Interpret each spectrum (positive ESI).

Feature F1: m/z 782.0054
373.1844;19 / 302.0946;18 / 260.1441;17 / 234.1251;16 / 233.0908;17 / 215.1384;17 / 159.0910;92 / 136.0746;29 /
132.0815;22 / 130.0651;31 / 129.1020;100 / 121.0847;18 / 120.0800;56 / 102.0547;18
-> By mass alone: 132.0815 C9H10N+, 130.0651 C9H8N+, 102.0547 C4H8NO2+. Often a marker: 130.0651 (indole methylene); isomers are possible. No formula scored well. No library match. It comes off at 17.6 min.

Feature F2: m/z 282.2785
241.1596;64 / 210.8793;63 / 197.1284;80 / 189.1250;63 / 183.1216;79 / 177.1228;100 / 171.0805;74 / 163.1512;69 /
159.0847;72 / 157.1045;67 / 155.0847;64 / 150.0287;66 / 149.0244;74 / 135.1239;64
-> Best ion formula, uncertain: C18H36NO+. Some main peaks are unassigned, so the spectrum may be mixed. It comes off at 14.8 min.

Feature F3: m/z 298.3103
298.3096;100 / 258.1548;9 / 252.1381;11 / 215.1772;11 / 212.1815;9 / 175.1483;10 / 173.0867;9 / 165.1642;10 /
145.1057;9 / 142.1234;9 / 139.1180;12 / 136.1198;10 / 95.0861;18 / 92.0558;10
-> Best ion formula, uncertain: C19H40NO+. It comes off at 15.0 min.

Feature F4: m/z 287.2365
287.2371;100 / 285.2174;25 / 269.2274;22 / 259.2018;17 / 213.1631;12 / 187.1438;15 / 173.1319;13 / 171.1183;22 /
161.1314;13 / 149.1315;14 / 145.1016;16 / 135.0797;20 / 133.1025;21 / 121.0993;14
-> Composition C20H31O+; not identified further. It comes off at 14.9 min.
Assigned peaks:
  135.0797 C9H11O+
  145.1016 C11H13+
  149.1315 C11H17+
  161.1314 C12H17+
  173.1319 C13H17+
  213.1631 C16H21+ (loss of C4H10O)
  269.2274 C20H29+ (loss of H2O)
  287.2371 C20H31O+ precursor

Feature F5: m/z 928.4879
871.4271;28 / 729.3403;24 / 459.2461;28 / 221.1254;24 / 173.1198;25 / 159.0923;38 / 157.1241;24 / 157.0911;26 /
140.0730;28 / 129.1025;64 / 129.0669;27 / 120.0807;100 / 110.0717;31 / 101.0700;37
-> By mass alone: 101.0700 C4H9N2O+. No formula scored well. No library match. It comes off at 17.7 min.

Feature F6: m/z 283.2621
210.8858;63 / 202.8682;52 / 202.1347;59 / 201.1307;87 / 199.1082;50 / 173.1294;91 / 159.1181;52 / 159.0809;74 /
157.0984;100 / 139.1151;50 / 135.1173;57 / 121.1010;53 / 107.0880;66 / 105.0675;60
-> Best ion formula, uncertain: C18H35O2+. Some main peaks are unassigned, so the spectrum may be mixed. It comes off at 14.7 min.

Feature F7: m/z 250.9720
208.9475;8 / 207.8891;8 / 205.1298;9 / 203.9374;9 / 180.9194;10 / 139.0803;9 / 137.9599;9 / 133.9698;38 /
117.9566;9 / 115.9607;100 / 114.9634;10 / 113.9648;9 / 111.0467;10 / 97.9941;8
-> No formula scored well. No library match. It comes off at 16.8 min.

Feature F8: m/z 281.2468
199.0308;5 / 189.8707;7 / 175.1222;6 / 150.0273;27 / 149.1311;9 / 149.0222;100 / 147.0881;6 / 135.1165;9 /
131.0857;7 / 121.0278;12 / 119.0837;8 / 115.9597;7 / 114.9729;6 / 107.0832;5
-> Best ion formula, uncertain: C18H33O2+. A better scan would help confirm this. Some main peaks are unassigned, so the spectrum may be mixed. It comes off at 14.6 min.

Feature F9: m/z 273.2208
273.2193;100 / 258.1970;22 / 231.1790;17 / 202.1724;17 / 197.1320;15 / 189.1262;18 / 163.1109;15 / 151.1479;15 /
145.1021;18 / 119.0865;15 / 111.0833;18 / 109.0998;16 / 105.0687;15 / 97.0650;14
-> Best ion formula, uncertain: C19H29O+. It comes off at 14.7 min.

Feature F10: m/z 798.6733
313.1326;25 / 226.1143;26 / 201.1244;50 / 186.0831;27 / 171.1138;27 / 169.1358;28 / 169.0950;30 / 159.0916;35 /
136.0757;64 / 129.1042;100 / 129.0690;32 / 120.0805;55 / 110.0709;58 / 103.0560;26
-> No formula scored well. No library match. It comes off at 17.7 min.

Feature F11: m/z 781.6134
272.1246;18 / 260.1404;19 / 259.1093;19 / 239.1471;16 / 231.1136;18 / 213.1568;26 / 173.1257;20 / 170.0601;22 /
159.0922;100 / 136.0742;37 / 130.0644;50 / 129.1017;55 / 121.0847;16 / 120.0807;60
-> No formula scored well. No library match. It comes off at 17.6 min.

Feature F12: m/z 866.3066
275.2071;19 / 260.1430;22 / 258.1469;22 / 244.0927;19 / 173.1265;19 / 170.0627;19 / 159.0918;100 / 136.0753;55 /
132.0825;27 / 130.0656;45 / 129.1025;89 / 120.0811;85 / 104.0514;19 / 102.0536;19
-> By mass alone: 130.0656 C9H8N+, 102.0536 C4H8NO2+. Often a marker: 130.0656 (indole methylene); isomers are possible. No formula scored well. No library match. It comes off at 17.6 min.

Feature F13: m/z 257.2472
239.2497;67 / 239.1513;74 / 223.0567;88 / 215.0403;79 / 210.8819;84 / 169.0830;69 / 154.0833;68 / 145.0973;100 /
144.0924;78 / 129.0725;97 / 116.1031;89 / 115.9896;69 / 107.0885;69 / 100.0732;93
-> Best ion formula, uncertain: C16H33O2+. Some main peaks are unassigned, so the spectrum may be mixed. It comes off at 14.7 min.

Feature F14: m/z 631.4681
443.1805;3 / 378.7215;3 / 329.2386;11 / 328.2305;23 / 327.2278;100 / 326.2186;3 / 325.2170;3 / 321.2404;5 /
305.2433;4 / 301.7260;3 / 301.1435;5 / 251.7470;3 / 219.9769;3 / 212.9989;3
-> Best ion formula, uncertain: C40H64NaO4+. It comes off at 14.6 min.
Assigned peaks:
  301.1435 C18H21O4+
  327.2278 C20H32NaO2+

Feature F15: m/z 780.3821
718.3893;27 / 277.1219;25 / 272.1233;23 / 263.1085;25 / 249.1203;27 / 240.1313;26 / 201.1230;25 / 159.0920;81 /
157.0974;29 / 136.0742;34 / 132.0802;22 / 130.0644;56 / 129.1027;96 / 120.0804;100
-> By mass alone: 132.0802 C9H10N+. No formula scored well. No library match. It comes off at 17.7 min.

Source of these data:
Acquired on: maXis
Study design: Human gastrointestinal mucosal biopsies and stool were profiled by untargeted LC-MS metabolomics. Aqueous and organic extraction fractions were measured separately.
Sample metadata: method: aqueous extract, maXis; run type: blank
Title: Human dataset
Keywords: Human, Gastrointestinal tract
